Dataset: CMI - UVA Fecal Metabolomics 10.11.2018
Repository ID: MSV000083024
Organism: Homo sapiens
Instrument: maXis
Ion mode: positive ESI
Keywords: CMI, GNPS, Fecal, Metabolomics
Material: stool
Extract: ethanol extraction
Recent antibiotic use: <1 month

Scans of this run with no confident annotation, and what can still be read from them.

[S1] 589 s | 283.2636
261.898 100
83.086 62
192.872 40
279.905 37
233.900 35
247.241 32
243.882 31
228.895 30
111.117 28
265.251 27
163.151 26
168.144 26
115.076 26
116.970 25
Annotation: Best ion formula, uncertain: C18H35O2+. Much of the strong signal is not assigned to this ion.

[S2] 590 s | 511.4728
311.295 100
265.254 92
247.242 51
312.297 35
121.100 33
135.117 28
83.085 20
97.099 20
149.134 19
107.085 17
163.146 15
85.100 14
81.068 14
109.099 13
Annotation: Best ion formula, uncertain: C32H63O4+. A better scan would help confirm this.

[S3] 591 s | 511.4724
311.295 100 = C20H39O2+
265.254 87
247.245 55
312.297 36
135.117 25 = C10H15+
95.084 23
121.100 22 = C9H13+
97.102 20 = C7H13+
85.102 16 = C6H13+
81.069 15 = C6H9+
201.186 15
219.199 15
83.085 14 = C6H11+
109.102 14 = C8H13+
Annotation: Best ion formula, uncertain: C32H63O4+. A better scan would help confirm this.

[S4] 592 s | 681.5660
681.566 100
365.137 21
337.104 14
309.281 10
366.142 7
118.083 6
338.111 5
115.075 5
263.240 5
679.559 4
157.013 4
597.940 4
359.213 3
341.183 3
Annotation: Fragments with one fitting formula: 157.013 C6H5O5+, 115.075 C6H11O2+.

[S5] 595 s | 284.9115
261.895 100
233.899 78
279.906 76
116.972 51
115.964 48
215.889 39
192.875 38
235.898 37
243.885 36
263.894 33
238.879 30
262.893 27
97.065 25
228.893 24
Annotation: Likely inorganic or metal-containing ion.

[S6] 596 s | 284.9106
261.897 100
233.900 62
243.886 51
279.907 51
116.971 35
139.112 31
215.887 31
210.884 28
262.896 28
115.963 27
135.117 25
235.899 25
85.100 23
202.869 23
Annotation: Likely inorganic or metal-containing ion.

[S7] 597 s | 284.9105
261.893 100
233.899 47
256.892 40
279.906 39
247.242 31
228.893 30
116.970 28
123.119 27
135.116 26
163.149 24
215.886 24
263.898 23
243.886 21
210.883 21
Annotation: Likely inorganic or metal-containing ion.

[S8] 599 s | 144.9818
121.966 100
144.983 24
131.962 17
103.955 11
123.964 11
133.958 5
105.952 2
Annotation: Likely inorganic or metal-containing ion.

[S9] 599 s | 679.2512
365.137 100
337.108 61
283.264 17
366.136 14 = C24H18N2O2+•
676.473 10
338.105 8
327.223 8
81.996 8
281.052 7
83.087 6
151.111 6 = C10H15O+
676.575 6
160.912 6
122.033 6
Annotation: Best ion formula, uncertain: C36H35N6O8+.

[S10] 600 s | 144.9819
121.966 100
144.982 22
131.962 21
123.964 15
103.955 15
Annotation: Likely inorganic or metal-containing ion.
